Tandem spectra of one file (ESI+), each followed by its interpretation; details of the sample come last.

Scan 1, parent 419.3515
	57.071 = 6.1 C4H9+
	71.055 = 6.4
	71.059 = 9.4
	71.086 = 5.8 C5H11+
	107.050 = 100.0 C7H7O+
	149.060 = 33.7 C9H9O2+
	167.071 = 10.3 C9H11O3+
Best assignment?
Ion C27H47O3+, likely [M+H]+ of C27H46O3; structure open. Class: Fatty Acyls. RT = 1173 s.
Ranked candidates for C27H46O3 [M+H]+: 29% octadecyl 3-(4-hydroxyphenyl)propanoate, CCCCCCCCCCCCCCCCCCOC(=O)CCc1ccc(O)cc1; 71% something else

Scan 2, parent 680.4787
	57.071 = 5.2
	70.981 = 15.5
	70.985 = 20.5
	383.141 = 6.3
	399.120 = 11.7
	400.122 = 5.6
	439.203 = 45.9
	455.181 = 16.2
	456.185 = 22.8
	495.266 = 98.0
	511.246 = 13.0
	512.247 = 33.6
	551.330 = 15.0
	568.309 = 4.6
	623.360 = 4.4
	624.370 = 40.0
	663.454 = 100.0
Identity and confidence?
Composition C42H67NO4P+; not identified further. This ion alone may not settle the call. RT = 1174 s

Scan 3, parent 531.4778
	57.071 = 7.6 C4H9+
	71.086 = 4.4 C5H11+
	107.050 = 100.0 C7H7O+
	121.065 = 4.0 C8H9O+
	149.060 = 45.9 C9H9O2+
	163.112 = 11.9 C11H15O+
	167.070 = 13.0 C9H11O3+
	419.352 = 59.0
	475.415 = 27.2 C31H55O3+ (loss of C4H8)
Which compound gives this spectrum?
Likely Irganox 1076, CCCCCCCCCCCCCCCCCCOC(=O)CCc1cc(C(C)(C)C)c(O)c(C(C)(C)C)c1 or a close isomer (C35H62O3, [M+H]+). RT = 1174 s.
Ranked candidates for C35H62O3 [M+H]+: 47% Irganox 1076, CCCCCCCCCCCCCCCCCCOC(=O)CCc1cc(C(C)(C)C)c(O)c(C(C)(C)C)c1; 53% something else

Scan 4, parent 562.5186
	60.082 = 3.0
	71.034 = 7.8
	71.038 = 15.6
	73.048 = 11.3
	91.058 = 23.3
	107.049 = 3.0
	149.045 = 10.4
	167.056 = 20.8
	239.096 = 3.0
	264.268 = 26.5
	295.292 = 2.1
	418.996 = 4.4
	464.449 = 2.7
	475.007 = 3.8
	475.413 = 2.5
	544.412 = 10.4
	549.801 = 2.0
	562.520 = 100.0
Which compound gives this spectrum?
Composition C36H68NO3+; not identified further. A better scan would help confirm this. RT = 1175 s

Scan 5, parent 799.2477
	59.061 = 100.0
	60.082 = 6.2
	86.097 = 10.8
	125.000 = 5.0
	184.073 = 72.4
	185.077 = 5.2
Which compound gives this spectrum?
Small ions: 86.097 C5H12N+, 59.061 C2H7N2+. RT = 1175 s

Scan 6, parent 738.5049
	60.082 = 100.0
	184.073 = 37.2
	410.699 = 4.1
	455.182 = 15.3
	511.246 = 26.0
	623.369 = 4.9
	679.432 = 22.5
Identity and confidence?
Candidate ion formulas, none certain: C43H68N3O7+ (score 0.09, explains 85%). Small ions: 60.082 C3H10N+. RT = 1177 s

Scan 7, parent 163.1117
	55.055 = 29.8 C4H7+ (loss of C7H8O)
	57.071 = 80.1 C4H9+ (loss of C7H6O)
	59.050 = 7.3 C3H7O+ (loss of C8H8)
	71.085 = 51.2 C5H11+ (loss of C6H4O)
	83.086 = 19.3 C6H11+ (loss of C5H4O)
	89.060 = 100.0
	101.097 = 17.6
	101.912 = 4.2
	107.071 = 33.8
Annotation?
Ion formula probably C11H15O+. The call may need more than this one scan. RT = 1178 s

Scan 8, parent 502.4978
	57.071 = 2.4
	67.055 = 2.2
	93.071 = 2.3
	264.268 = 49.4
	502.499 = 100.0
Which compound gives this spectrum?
Composition C34H64NO+; not identified further. RT = 1178 s

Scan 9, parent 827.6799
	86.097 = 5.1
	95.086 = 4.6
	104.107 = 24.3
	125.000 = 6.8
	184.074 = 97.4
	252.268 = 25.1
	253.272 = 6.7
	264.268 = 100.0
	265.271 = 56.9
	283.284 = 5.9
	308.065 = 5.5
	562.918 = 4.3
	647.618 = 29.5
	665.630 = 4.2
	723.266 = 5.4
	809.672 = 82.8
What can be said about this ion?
Losses from the precursor: H2O to 809.672, C6H12O6 to 647.618. Small ions: 104.107 C5H14NO+, 86.097 C5H12N+. Commonly read as 104.107 (choline), though other structures fit. RT = 1179 s

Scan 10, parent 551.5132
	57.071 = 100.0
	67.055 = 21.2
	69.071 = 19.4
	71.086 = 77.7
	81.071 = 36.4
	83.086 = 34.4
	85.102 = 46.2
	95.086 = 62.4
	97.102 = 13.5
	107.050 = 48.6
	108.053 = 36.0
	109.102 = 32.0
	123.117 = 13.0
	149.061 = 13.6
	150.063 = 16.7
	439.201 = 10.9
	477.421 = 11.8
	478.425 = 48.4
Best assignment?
Small ions: 123.117 C9H15+, 109.102 C8H13+, 107.050 C7H7O+, 97.102 C7H13+, 95.086 C7H11+, 85.102 C6H13+, 83.086 C6H11+, 81.071 C6H9+, 71.086 C5H11+, 69.071 C5H9+, 67.055 C5H7+. RT = 1180 s

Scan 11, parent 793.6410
	85.077 = 7.6 C4H9N2+
	86.097 = 15.7 C5H12N+
	125.000 = 7.0
	184.073 = 100.0
	185.077 = 28.3
	186.077 = 21.6
	793.643 = 50.9 precursor
What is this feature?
Ion C43H90N2O8P+, likely [M+NH4]+ of C43H86NO8P; structure open. Class: Glycerophospholipids. RT = 1180 s

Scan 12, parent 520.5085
	55.055 = 4.2 C4H7+
	57.071 = 5.0 C4H9+
	67.055 = 6.8 C5H7+
	69.071 = 7.7 C5H9+
	71.086 = 3.2 C5H11+
	79.055 = 5.4 C6H7+
	81.071 = 5.8 C6H9+
	83.086 = 7.1 C6H11+
	93.070 = 5.2 C7H9+
	95.086 = 6.7 C7H11+
	97.102 = 5.4 C7H13+
	121.101 = 4.7 C9H13+
	135.117 = 3.5 C10H15+
	177.055 = 4.8
	264.269 = 15.7
	280.263 = 14.0
	502.499 = 8.8 C34H64NO+ (loss of H2O)
	520.509 = 100.0 precursor
What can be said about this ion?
Composition C34H66NO2+; not identified further. RT = 1180 s

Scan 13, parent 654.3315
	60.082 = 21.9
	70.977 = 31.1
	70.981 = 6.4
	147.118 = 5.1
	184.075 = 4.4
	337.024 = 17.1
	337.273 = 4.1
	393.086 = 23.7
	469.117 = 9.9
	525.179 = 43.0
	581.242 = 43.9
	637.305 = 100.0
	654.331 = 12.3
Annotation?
Ion formula probably C33H54NO8P2+. The call may need more than this one scan. RT = 1182 s

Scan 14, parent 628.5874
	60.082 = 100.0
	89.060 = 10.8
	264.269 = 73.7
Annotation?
Ion formula probably C38H78NO5+. RT = 1182 s

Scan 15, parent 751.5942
	57.071 = 31.6 C4H9+
	58.074 = 4.5
	71.086 = 28.7 C5H11+
	72.090 = 6.1
	81.071 = 13.3 C6H9+
	83.086 = 5.2 C6H11+
	85.102 = 14.8 C6H13+
	86.105 = 5.0
	95.086 = 20.0 C7H11+
	97.102 = 11.1 C7H13+
	109.102 = 5.9 C8H13+
	184.074 = 34.0
	608.570 = 25.5
	609.573 = 18.3
	610.576 = 100.0
	723.962 = 11.2
	751.600 = 64.0 precursor
What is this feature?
Ion formula probably C40H84N2O8P+. RT = 1183 s

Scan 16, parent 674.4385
	86.097 = 12.7 C5H12N+
	184.073 = 100.0
	674.441 = 40.0 precursor
What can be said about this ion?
Ion formula probably C35H65NO9P+. RT = 1184 s

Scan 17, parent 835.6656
	86.097 = 37.0 C5H12N+
	125.000 = 5.4
	146.982 = 29.8
	184.073 = 84.4
	652.600 = 16.6
	835.667 = 100.0 precursor
What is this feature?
Ion formula probably C47H93N2NaO6P+. RT = 1185 s

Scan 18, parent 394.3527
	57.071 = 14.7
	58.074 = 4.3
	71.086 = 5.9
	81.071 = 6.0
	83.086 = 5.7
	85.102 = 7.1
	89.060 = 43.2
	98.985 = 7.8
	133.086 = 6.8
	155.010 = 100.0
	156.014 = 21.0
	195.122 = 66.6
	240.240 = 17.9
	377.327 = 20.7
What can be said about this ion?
Small ions: 133.086 C6H13O3+, 89.060 C4H9O2+, 85.102 C6H13+, 83.086 C6H11+, 81.071 C6H9+, 71.086 C5H11+. Commonly read as 89.060 (polyethylene glycol unit), though other structures fit. RT = 1187 s

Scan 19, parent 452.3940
	57.034 = 5.0 C3H5O+
	89.060 = 66.6
	133.086 = 35.1
	239.149 = 100.0 C10H23O6+
	435.372 = 45.9
	452.397 = 43.2 precursor
What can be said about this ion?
[M+NH4]+ of C24H50O6; a weak lead is CCCCCCCCCCCCCCOCCOCCOCCOCCOCCO or something close to it. Class: Organooxygen compounds. RT = 1187 s.
Ranked candidates for C24H50O6 [M+NH4]+: 25% CCCCCCCCCCCCCCOCCOCCOCCOCCOCCO; 5% CCCCCCCCCCCCC(C)OCCOCCOCCOCCOCCO (in silico); 70% something else

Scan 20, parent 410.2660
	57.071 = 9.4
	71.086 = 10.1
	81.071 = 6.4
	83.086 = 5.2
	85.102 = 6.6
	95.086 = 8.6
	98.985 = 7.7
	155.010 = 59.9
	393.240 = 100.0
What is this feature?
Composition C19H41NO6P+; not identified further. RT = 1188 s

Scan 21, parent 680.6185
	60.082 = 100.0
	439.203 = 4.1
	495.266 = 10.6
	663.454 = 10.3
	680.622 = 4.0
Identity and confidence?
Candidate ion formulas, none certain: C42H82NO5+ (score 0.54, explains 48%). Small ions: 60.082 C3H10N+. RT = 1188 s

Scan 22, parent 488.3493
	51.476 = 6.1
	54.724 = 4.6
	60.284 = 4.8
	61.396 = 5.3
	96.717 = 55.4
	264.269 = 88.3 C18H34N+
	488.350 = 100.0 precursor
What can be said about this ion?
Likely the lipid CerP 26:1;O2 (C26H52NO6P, [M+H-H2O]+). A better scan would help confirm this. RT = 1188 s

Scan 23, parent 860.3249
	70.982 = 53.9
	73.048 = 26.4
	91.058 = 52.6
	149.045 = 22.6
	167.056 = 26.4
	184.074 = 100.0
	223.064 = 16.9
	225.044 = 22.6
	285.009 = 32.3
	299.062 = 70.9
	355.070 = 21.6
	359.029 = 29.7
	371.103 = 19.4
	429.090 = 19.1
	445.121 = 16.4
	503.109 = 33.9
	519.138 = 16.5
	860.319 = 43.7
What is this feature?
Reads as siloxane background ion. A better scan would help confirm this. RT = 1188 s

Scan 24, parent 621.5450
	55.055 = 8.7 C4H7+
	57.071 = 11.9 C4H9+
	67.055 = 26.2 C5H7+
	69.071 = 31.4 C5H9+
	71.086 = 9.8 C5H11+
	81.071 = 30.2 C6H9+
	83.086 = 32.8 C6H11+
	93.071 = 12.1 C7H9+
	95.086 = 35.1 C7H11+
	97.102 = 20.7 C7H13+
	107.086 = 11.3 C8H11+
	109.102 = 21.4 C8H13+
	121.102 = 22.9 C9H13+
	123.118 = 10.2 C9H15+
	135.117 = 18.7 C10H15+
	339.289 = 97.4
	603.534 = 100.0
	621.545 = 74.4 precursor
What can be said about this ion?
Composition C39H73O5+; not identified further. RT = 1188 s

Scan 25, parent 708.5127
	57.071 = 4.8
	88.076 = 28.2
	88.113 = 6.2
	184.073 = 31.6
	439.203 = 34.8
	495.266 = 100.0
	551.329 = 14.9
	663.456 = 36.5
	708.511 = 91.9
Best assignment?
Losses from the precursor: C2H7N to 663.456. Small ions: 88.113 C5H14N+, 88.076 C4H10NO+. RT = 1188 s

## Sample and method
Instrument: Q Exactive
Study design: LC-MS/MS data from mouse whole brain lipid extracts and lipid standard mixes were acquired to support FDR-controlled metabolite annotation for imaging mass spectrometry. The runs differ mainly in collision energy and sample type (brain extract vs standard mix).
Preparation in this study: Mouse whole brain chloroform lipid extract diluted 3x; reverse phase LC, Q Exactive, positive electrospray, MS/MS with inclusion list at several collision energies.
Run type: standard
Material: lipid standard mix
Method: reverse phase LC, Q Exactive, positive mode
Title: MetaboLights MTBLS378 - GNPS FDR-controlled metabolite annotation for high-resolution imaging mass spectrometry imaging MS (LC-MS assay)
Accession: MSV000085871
